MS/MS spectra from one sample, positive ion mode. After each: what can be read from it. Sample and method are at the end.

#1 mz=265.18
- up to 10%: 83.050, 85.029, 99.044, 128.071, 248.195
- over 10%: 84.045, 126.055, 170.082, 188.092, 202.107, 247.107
No confident match or formula. Retention 1.1 min.

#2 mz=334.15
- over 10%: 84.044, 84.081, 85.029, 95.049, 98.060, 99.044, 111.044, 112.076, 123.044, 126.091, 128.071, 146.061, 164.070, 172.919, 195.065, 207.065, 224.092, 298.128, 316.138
Low-mass fragments fit 128.071 C6H10NO2+, 126.091 C7H12NO+, 123.044 C7H7O2+, 112.076 C6H10NO+, 111.044 C6H7O2+, 99.044 C5H7O2+, 98.060 C5H8NO+, 95.049 C6H7O+, 85.029 C4H5O2+, 84.081 C5H10N+, 84.044 C4H6NO+. Often a marker: 84.044 (glutamate or glutamine fragment); isomers are possible. Retention 1.2 min.

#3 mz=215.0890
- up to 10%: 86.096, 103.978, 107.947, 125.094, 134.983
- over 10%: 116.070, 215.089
No annotation. Retention 1.5 min.

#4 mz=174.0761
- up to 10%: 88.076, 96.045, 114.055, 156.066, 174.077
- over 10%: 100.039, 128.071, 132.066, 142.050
Low-mass fragments fit 156.066 C7H10NO3+, 142.050 C6H8NO3+, 132.066 C5H10NO3+, 128.071 C6H10NO2+, 114.055 C5H8NO2+, 100.039 C4H6NO2+, 96.045 C5H6NO+. Retention 1.5 min.

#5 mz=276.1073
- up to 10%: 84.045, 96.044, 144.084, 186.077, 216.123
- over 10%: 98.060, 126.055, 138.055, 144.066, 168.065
Low-mass fragments fit 168.065 C8H10NO3+, 144.066 C6H10NO3+, 138.055 C7H8NO2+, 126.055 C6H8NO2+, 98.060 C5H8NO+, 96.044 C5H6NO+. Retention 1.6 min.

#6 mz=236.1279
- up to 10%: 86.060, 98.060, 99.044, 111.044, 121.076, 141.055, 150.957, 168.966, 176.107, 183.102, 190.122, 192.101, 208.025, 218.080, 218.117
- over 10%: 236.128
Low-mass fragments fit 141.055 C7H9O3+, 111.044 C6H7O2+, 99.044 C5H7O2+, 98.060 C5H8NO+, 86.060 C4H8NO+. Retention 1.9 min.

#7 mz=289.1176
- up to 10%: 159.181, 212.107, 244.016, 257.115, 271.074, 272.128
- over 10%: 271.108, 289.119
Unassigned. Retention 1.9 min.

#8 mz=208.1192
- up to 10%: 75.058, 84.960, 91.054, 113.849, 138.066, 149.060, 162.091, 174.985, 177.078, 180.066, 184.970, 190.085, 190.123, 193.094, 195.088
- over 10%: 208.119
Low-mass fragments fit 138.066 C6H8N3O+. Retention 1.9 min.

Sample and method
Source given for the study: environmental samples
MS platform: Q Exactive
Preparation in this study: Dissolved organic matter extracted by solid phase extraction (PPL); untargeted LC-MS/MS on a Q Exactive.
Sample metadata: setting: coral reef incubation experiment; extract: solid phase extraction PPL; material: coral reef dissolved organic matter (PPL extract)
Data set: Coral reef DOM - REACTOME Hawaii 2017
